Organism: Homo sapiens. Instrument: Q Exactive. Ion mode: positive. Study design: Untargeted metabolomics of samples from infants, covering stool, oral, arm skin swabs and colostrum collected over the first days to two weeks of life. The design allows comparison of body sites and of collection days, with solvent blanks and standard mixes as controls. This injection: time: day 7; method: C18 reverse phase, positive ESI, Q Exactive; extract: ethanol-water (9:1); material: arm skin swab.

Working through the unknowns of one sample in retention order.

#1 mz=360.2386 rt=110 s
62.0605 = 15 [C2H8NO+], 81.0701 = 9 [C6H9+], 84.0810 = 5 [C5H10N+]
99.0441 = 7 [C5H7O2+], 102.0914 = 92 [C5H12NO+], 103.0948 = 5
105.0335 = 3, 106.0863 = 8 [C4H12NO2+], 115.0390 = 5 [C5H7O3+]
123.1169 = 27 [C9H15+], 146.1176 = 66 [C7H16NO2+], 147.1210 = 5
159.0654 = 35 [C7H11O4+], 163.0755 = 8 [C10H11O2+ (C8H23NO4 lost)], 172.1331 = 3
181.0498 = 6 [C9H9O4+ (C9H25NO2 lost)], 260.1490 = 5 [C12H22NO5+ (C6H12O lost)], 360.2385 = 100 [precursor]
Call: C18H34NO6+; most likely C18H33NO6 as [M+H]+. No structure assigned. This scan alone may not settle the call. Estimated probability 0.90.

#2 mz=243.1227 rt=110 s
81.0701 = 22 [C6H9+ (C6H10O5 lost)], 95.0492 = 57 [C6H7O+ (C6H12O4 lost)], 95.0856 = 27 [C7H11+ (C5H8O5 lost)]
99.0441 = 30 [C5H7O2+ (C7H12O3 lost)], 101.0598 = 17 [C5H9O2+ (C7H10O3 lost)], 105.0699 = 16 [C8H9+ (C4H10O5 lost)]
107.0856 = 18 [C8H11+ (C4H8O5 lost)], 109.0649 = 20 [C7H9O+ (C5H10O4 lost)], 123.0805 = 100 [C8H11O+ (C4H8O4 lost)]
125.0961 = 21 [C8H13O+ (C4H6O4 lost)], 141.0910 = 18 [C8H13O2+ (C4H6O3 lost)], 149.0962 = 49 [C10H13O+ (C2H6O4 lost)]
151.0755 = 32 [C9H11O2+ (C3H8O3 lost)], 153.0911 = 30 [C9H13O2+ (C3H6O3 lost)], 167.1068 = 16 [C10H15O2+ (C2H4O3 lost)]
187.0965 = 15 [C9H15O4+ (C3H4O lost)], 207.1381 = 51, 243.1227 = 18 [precursor]
Call: C12H19O5+; most likely C12H18O5 as [M+H]+. No structure assigned. Estimated probability 0.87.

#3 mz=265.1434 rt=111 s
95.0492 = 14 [C6H7O+ (C9H14O3 lost)], 105.0699 = 13 [C8H9+ (C7H12O4 lost)], 111.0441 = 31 [C6H7O2+ (C9H14O2 lost)]
119.0856 = 16 [C9H11+ (C6H10O4 lost)], 145.1012 = 13 [C11H13+ (C4H8O4 lost)], 147.0805 = 20 [C10H11O+ (C5H10O3 lost)]
159.0806 = 16 [C11H11O+ (C4H10O3 lost)], 159.1169 = 15 [C12H15+ (C3H6O4 lost)], 175.0755 = 27 [C11H11O2+ (C4H10O2 lost)]
187.1118 = 15 [C13H15O+ (C2H6O3 lost)], 189.0910 = 11 [C12H13O2+ (C3H8O2 lost)], 193.0860 = 40 [C11H13O3+ (C4H8O lost)]
199.0641 = 21, 217.0749 = 12, 243.0539 = 48
247.1328 = 12 [C15H19O3+ (H2O lost)], 261.0643 = 12, 265.1428 = 100 [precursor]
Call: Composition C15H21O4+; not identified further. Estimated probability 1.00.

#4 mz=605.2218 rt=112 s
85.0287 = 4 [C4H5O2+], 137.0592 = 5 [C8H9O2+], 155.0704 = 5 [C8H11O3+]
167.0708 = 17 [C9H11O3+], 181.0495 = 100 [C9H9O4+], 182.0521 = 5
183.0654 = 7 [C9H11O4+], 187.0748 = 5 [C12H11O2+], 192.0777 = 5
209.0808 = 15 [C11H13O4+], 227.0919 = 4, 227.1278 = 6 [C12H19O4+]
245.1392 = 15 [C12H21O5+], 249.1121 = 24 [C14H17O4+], 427.1343 = 4
442.1619 = 5, 443.1666 = 14 [C22H28NaO8+ (C6H10O5 lost)], 605.2201 = 64 [precursor]
Call: Tentatively Lyoniresinol 9'-glucoside, COc1cc(C2c3c(cc(OC)c(O)c3OC)CC(CO)C2COC2OC(CO)C(O)C(O)C2O)cc(OC)c1O or a related isomer (C28H38O13, [M+Na]+). This scan alone may not settle the call. Estimated probability 0.53.
Structure candidates for C28H38O13 [M+Na]+, most likely first: Lyoniresinol 9'-glucoside, COc1cc(C2c3c(cc(OC)c(O)c3OC)CC(CO)C2COC2OC(CO)C(O)C(O)C2O)cc(OC)c1O, p=0.20; COc1cc(CC2COC(c3cc(OC)c(O)c(OC)c3)C2COC2OC(CO)C(O)C(O)C2O)cc(OC)c1O, p=0.08; Lyoniresinol 9-glucoside, COc1cc(C2c3c(cc(OC)c(O)c3OC)CC(COC3OC(CO)C(O)C(O)C3O)C2CO)cc(OC)c1O, p=0.03; other, p=0.69

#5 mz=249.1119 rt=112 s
99.0440 = 3 [C5H7O2+ (C9H10O2 lost)], 106.0864 = 4, 109.0648 = 3 [C7H9O+ (C7H8O3 lost)]
129.0701 = 6 [C10H9+ (C4H8O4 lost)], 131.0856 = 11 [C10H11+ (C4H6O4 lost)], 149.0962 = 4 [C10H13O+ (C4H4O3 lost)]
157.0650 = 5 [C11H9O+ (C3H8O3 lost)], 159.0807 = 21 [C11H11O+ (C3H6O3 lost)], 161.0963 = 9 [C11H13O+ (C3H4O3 lost)]
171.0800 = 5 [C12H11O+ (C2H6O3 lost)], 187.0754 = 18 [C12H11O2+ (C2H6O2 lost)], 189.0910 = 11 [C12H13O2+ (C2H4O2 lost)]
204.0785 = 9 [C12H12O3+•], 209.0788 = 25, 213.1118 = 6
221.1175 = 3 [C13H17O3+ (CO lost)], 231.1023 = 7 [C14H15O3+ (H2O lost)], 249.1121 = 100 [precursor]
Call: C14H17O4+; most likely C14H16O4 as [M+H]+. No structure assigned. Estimated probability 0.71.

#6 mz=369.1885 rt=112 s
95.0491 = 1 [C6H7O+], 99.0440 = 2 [C5H7O2+], 109.0647 = 1 [C7H9O+]
127.0750 = 1 [C7H11O2+], 135.0810 = 1 [C9H11O+], 139.0752 = 1 [C8H11O2+]
167.0700 = 1 [C9H11O3+], 179.0702 = 1 [C10H11O3+ (C7H19NaO4 lost)], 181.0500 = 1 [C9H9O4+ (C8H21NaO3 lost)]
181.0862 = 1 [C10H13O3+ (C7H17NaO4 lost)], 207.1377 = 1 [C13H19O2+ (C4H11NaO5 lost)], 243.0543 = 2
350.1655 = 1, 351.1413 = 1, 351.1783 = 7 [C17H28NaO6+ (H2O lost)]
351.2157 = 2, 352.1776 = 1, 369.1885 = 100 [precursor]
Call: Ion formula probably C17H30NaO7+. Estimated probability 0.64.

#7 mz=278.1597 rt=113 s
81.0701 = 22 [C6H9+ (C6H15NO6 lost)], 95.0492 = 15 [C6H7O+ (C6H17NO5 lost)], 95.0856 = 21 [C7H11+ (C5H13NO6 lost)]
97.0649 = 15 [C6H9O+ (C6H15NO5 lost)], 99.0441 = 28 [C5H7O2+ (C7H17NO4 lost)], 109.0649 = 18 [C7H9O+ (C5H15NO5 lost)]
123.0440 = 15 [C7H7O2+ (C5H17NO4 lost)], 123.0805 = 74 [C8H11O+ (C4H13NO5 lost)], 139.0754 = 14 [C8H11O2+ (C4H13NO4 lost)]
141.0910 = 24 [C8H13O2+ (C4H11NO4 lost)], 151.0756 = 43 [C9H11O2+ (C3H13NO4 lost)], 169.0866 = 19 [C9H13O3+ (C3H11NO3 lost)]
187.0968 = 23 [C9H15O4+ (C3H9NO2 lost)], 207.1385 = 24, 225.1490 = 26
242.1473 = 20, 243.1227 = 100 [C12H19O5+ (H2O + NH3 lost)], 244.1266 = 15
Call: C12H24NO6+; most likely C12H20O6 as [M+NH4]+. No structure assigned. This scan alone may not settle the call. Estimated probability 0.90.

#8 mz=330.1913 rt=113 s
76.0760 = 9 [C3H10NO+], 81.0701 = 8 [C6H9+], 84.0809 = 5 [C5H10N+]
115.0391 = 5 [C5H7O3+], 116.1071 = 100 [C6H14NO+], 117.1105 = 6
123.1169 = 27 [C9H15+], 142.1227 = 4
Call: Tentatively the lipid CAR 9:2;O2 (C16H27NO6, [M+H]+). This scan alone may not settle the call. Estimated probability 0.69.

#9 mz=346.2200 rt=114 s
85.0286 = 29 [C4H5O2+], 95.0492 = 26 [C6H7O+], 99.0442 = 36 [C5H7O2+]
107.0493 = 100 [C7H7O+], 109.0652 = 22 [C7H9O+], 137.0598 = 78 [C8H9O2+]
147.0442 = 24 [C9H7O2+ (C8H25NO4 lost)], 149.0599 = 42 [C9H9O2+ (C8H23NO4 lost)], 149.0963 = 59 [C10H13O+ (C7H19NO5 lost)]
167.0343 = 22 [C8H7O4+ (C9H25NO2 lost)], 193.0498 = 27, 207.0656 = 32
211.0759 = 78, 247.1332 = 26 [C15H19O3+ (C2H13NO3 lost)], 265.1436 = 73 [C15H21O4+ (C2H11NO2 lost)]
283.1536 = 56 [C15H23O5+ (C2H9NO lost)], 299.0863 = 24, 299.1205 = 25
Call: C17H32NO6+; most likely C17H28O6 as [M+NH4]+. No structure assigned. This scan alone may not settle the call. Estimated probability 0.74.

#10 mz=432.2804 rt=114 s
87.0442 = 5 [C4H7O2+], 89.0598 = 100 [C4H9O2+], 90.0631 = 3
133.0860 = 63 [C6H13O3+], 134.0893 = 4, 177.1123 = 17 [C8H17O4+]
415.2539 = 13 [C18H39O10+ (NH3 lost)]
Call: [M+NH4]+ of C18H38O10, probably Nonaethylene glycol, OCCOCCOCCOCCOCCOCCOCCOCCOCCO. Likely class: Organooxygen compounds. Estimated probability 0.88.
Structure candidates for C18H38O10 [M+NH4]+, most likely first: Nonaethylene glycol, OCCOCCOCCOCCOCCOCCOCCOCCOCCO, p=0.88; other, p=0.12

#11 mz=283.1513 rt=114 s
81.0701 = 2 [C6H9+], 89.0597 = 1, 95.0492 = 2 [C6H7O+ (C7H17NaO4 lost)]
99.0441 = 4 [C5H7O2+ (C8H17NaO3 lost)], 109.0648 = 1, 123.0805 = 1
123.1168 = 3 [C9H15+ (C4H9NaO5 lost)], 145.0497 = 1 [C6H9O4+ (C7H15NaO lost)], 165.0910 = 1
183.1014 = 1, 202.1073 = 4, 205.1224 = 1
207.1017 = 1, 243.1464 = 3, 247.1325 = 2
265.1411 = 29 [C13H22NaO4+ (H2O lost)], 266.1446 = 5, 283.1513 = 100 [precursor]
Call: C13H24NaO5+; most likely C13H24O5 as [M+Na]+. No structure assigned. Estimated probability 0.75.

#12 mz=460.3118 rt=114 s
87.0444 = 6 [C4H7O2+], 89.0598 = 100 [C4H9O2+], 90.0632 = 4
103.0390 = 5 [C4H7O3+], 131.0704 = 3, 133.0860 = 82 [C6H13O3+]
134.0893 = 5, 177.1122 = 25 [C8H17O4+], 221.1389 = 5 [C10H21O5+]
327.2015 = 4, 415.2538 = 28 [C18H39O10+ (C2H7N lost)], 416.2563 = 7
460.3132 = 8 [precursor]
Call: Tentatively PEG-10EO, CCOCCOCCOCCOCCOCCOCCOCCOCCOCCO (C20H42O10, [M+NH4]+). Likely class: Organooxygen compounds. Estimated probability 0.55.
Structure candidates for C20H42O10 [M+NH4]+, most likely first: PEG-10EO, CCOCCOCCOCCOCCOCCOCCOCCOCCOCCO, p=0.55; other, p=0.45

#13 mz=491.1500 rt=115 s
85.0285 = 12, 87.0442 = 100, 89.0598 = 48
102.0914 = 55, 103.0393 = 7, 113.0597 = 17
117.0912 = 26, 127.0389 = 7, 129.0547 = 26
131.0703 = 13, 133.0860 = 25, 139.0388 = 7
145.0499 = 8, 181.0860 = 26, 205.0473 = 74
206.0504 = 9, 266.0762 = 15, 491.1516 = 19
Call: Low-mass fragments fit 103.0393 C4H7O3+, 89.0598 C4H9O2+, 87.0442 C4H7O2+, 85.0285 C4H5O2+.

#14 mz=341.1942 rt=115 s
71.0495 = 3 [C4H7O+], 95.0492 = 4 [C6H7O+], 96.0445 = 3
99.0442 = 5 [C5H7O2+], 107.0857 = 3 [C8H11+], 109.0647 = 4 [C7H9O+]
109.1014 = 3 [C8H13+], 121.1012 = 7, 123.0805 = 5 [C8H11O+]
139.1120 = 3 [C9H15O+], 149.0960 = 5 [C10H13O+ (C8H16O5 lost)], 165.0909 = 3 [C10H13O2+ (C8H16O4 lost)]
167.1071 = 8 [C10H15O2+ (C8H14O4 lost)], 185.1168 = 5 [C10H17O3+ (C8H12O3 lost)], 305.1582 = 10
323.1459 = 3, 323.1840 = 5 [C18H27O5+ (H2O lost)], 341.1939 = 100 [precursor]
Call: Ion formula probably C18H29O6+. This scan alone may not settle the call. Estimated probability 0.81.

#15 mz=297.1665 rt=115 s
79.0546 = 2 [C6H7+], 85.0649 = 3 [C5H9O+], 95.0491 = 3 [C6H7O+]
95.0855 = 2 [C7H11+], 97.0651 = 2 [C6H9O+], 99.0441 = 4 [C5H7O2+ (C9H19NaO3 lost)]
107.0494 = 2 [C7H7O+ (C7H19NaO4 lost)], 109.0649 = 3 [C7H9O+ (C7H17NaO4 lost)], 111.0806 = 2 [C7H11O+ (C7H15NaO4 lost)]
123.0803 = 2 [C8H11O+ (C6H15NaO4 lost)], 125.0707 = 4, 133.0648 = 2 [C9H9O+ (C5H17NaO4 lost)]
216.1234 = 3, 223.0950 = 2 [C10H16NaO4+ (C4H10O lost)], 279.0856 = 2
279.1205 = 2, 279.1538 = 2, 297.1662 = 100 [precursor]
Call: C14H26NaO5+; most likely C14H26O5 as [M+Na]+. No structure assigned. This scan alone may not settle the call. Estimated probability 0.75.
